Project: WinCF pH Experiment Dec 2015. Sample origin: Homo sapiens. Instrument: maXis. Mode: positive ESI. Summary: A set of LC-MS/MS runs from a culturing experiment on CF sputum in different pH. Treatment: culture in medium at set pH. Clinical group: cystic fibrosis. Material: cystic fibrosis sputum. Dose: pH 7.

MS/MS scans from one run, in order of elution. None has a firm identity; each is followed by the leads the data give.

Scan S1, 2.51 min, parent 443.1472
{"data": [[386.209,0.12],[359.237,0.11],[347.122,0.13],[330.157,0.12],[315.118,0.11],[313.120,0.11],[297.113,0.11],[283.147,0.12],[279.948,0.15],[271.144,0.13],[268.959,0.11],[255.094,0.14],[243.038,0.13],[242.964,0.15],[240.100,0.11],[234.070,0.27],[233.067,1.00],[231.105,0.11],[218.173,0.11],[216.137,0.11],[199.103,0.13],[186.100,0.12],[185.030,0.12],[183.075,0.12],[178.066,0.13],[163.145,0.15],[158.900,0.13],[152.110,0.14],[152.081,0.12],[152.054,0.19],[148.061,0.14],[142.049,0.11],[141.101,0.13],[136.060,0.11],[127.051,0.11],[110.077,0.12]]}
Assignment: Best ion formula, uncertain: C26H20N4NaO2+. Another ion of the same compound would help confirm this.

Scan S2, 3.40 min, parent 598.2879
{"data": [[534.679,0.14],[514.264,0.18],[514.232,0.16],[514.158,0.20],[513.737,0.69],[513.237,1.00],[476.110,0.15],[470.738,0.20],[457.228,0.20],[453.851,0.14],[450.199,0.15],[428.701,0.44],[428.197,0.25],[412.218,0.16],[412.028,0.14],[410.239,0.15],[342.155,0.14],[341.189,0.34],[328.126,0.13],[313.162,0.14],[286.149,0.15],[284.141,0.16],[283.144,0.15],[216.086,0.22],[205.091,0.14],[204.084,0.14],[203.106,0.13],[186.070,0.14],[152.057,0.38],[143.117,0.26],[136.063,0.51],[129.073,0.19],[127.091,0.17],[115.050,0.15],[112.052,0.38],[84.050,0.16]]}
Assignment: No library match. Formula: undetermined. Fragments with one fitting formula: 115.050 C4H7N2O2+.

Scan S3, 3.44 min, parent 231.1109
{"data": [[227.061,0.08],[226.146,0.07],[214.088,0.18],[199.063,0.12,"C12H9NO2+•"],[197.069,0.09,"C12H9N2O+ (CH6O lost)"],[196.074,0.17,"C13H10NO+ (H2O + NH3 lost)"],[186.092,0.12],[185.041,0.08],[184.098,0.14,"C12H12N2+•"],[183.090,1.00,"C12H11N2+ (CH4O2 lost)"],[179.068,0.08],[178.065,0.08,"C13H8N+ (2 H2O + NH3 lost)"],[174.056,0.25],[170.066,0.08],[167.069,0.16],[166.068,0.07],[164.027,0.09],[159.070,0.09],[159.015,0.10],[158.097,0.21,"C11H12N+ (C2H3NO2 lost)"],[158.061,0.12],[157.053,0.07],[156.078,0.08],[152.055,0.15],[144.049,0.11],[143.072,0.14,"C10H9N+•"],[133.021,0.09],[130.063,0.11,"C9H8N+"],[130.030,0.07],[129.071,0.09],[125.071,0.09,"C6H9N2O+"],[118.067,0.08],[116.059,0.10],[115.054,0.16,"C9H7+"],[112.088,0.08],[110.072,0.17]]}
Assignment: C13H15N2O2+; most likely C13H14N2O2 as [M+H]+. No structure assigned.
